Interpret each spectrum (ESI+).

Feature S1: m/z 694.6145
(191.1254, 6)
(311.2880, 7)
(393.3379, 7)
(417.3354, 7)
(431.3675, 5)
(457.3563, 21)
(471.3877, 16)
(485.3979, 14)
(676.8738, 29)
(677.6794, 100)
Composition C46H80NO3+; not identified further. This scan alone may not settle the call. Some main peaks are unassigned, so the spectrum may be mixed. Retention 1628 s.

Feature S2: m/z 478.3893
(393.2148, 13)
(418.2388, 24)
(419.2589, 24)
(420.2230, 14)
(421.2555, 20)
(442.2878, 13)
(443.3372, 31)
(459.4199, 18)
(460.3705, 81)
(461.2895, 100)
Ion formula probably C29H52NO4+. This scan alone may not settle the call. Retention 1639 s.

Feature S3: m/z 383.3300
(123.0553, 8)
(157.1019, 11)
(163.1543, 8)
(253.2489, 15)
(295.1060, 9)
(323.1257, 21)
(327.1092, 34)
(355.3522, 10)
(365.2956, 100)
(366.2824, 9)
Small ions: 157.1019 C12H13+, 123.0553 C6H7N2O+. Formula: undetermined. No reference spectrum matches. Retention 1640 s.

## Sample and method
Acquired on: LTQ Velos ETD
Study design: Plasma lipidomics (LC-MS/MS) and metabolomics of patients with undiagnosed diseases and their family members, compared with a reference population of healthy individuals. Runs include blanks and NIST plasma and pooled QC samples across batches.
Run type: blank
Method: LC-MS/MS lipidomics, positive mode
Data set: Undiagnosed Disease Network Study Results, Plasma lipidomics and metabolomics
